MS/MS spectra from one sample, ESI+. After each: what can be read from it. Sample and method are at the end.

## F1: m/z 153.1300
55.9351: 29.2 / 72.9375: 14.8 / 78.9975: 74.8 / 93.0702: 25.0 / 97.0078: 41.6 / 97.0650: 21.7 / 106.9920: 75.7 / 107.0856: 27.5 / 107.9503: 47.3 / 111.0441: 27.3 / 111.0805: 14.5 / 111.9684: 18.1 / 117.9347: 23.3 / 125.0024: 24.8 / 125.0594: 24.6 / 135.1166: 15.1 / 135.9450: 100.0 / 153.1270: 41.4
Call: No formula scored well. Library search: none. It comes off at 0.6 min.

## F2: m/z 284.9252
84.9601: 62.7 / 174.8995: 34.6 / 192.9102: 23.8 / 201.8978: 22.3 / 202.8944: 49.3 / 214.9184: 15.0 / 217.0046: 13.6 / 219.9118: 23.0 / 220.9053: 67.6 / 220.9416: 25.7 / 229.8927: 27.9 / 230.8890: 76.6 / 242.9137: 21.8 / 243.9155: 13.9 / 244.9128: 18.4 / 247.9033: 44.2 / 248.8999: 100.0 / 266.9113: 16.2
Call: Likely inorganic or metal-containing ion. (p = 0.80). It comes off at 1.2 min.

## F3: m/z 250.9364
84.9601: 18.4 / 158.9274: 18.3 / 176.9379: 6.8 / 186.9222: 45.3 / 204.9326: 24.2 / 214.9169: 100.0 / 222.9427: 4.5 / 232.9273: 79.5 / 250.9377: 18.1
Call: Likely inorganic or metal-containing ion. (p = 0.80). It comes off at 1.2 min.

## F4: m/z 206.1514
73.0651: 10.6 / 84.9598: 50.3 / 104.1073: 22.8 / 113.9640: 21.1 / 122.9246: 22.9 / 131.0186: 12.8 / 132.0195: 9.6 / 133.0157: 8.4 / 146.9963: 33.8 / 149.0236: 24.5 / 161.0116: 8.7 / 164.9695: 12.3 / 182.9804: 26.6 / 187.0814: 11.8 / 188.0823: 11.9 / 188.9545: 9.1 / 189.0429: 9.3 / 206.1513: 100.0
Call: Fragments with one fitting formula: 104.1073 C5H14NO+, 73.0651 C4H9O+. Often a marker: 104.1073 (choline); isomers are possible. No formula scored well. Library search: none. It comes off at 1.2 min.

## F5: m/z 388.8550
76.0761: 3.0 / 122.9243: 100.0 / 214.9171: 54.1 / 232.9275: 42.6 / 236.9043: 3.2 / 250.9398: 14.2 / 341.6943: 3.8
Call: Likely inorganic or metal-containing ion. (p = 0.80). It comes off at 1.3 min.

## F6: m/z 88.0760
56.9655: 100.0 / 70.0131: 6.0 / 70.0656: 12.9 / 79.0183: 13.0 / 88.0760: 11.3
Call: Mass differences fit H2O to 70.0656. Likely formula C4H9NO ([M+H]+, ion C4H10NO+). Much of the strong signal is not assigned to this ion. It comes off at 1.3 min.

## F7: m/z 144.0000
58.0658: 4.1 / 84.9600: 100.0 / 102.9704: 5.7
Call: Likely inorganic or metal-containing ion. (p = 0.80). It comes off at 1.3 min.

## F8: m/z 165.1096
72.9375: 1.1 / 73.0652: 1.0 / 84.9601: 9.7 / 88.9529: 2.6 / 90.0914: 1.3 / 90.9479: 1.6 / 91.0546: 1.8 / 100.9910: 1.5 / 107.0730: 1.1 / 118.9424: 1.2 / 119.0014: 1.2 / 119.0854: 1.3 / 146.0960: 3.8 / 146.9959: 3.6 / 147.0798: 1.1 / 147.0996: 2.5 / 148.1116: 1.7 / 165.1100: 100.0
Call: Mass differences fit H2O to 147.0996. Fragments with one fitting formula: 90.0914 C4H12NO+. No formula scored well. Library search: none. It comes off at 1.3 min.

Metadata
Organisms in the study include: Bacteria, Fungi
Mass spectrometer: Q Exactive Plus
Sample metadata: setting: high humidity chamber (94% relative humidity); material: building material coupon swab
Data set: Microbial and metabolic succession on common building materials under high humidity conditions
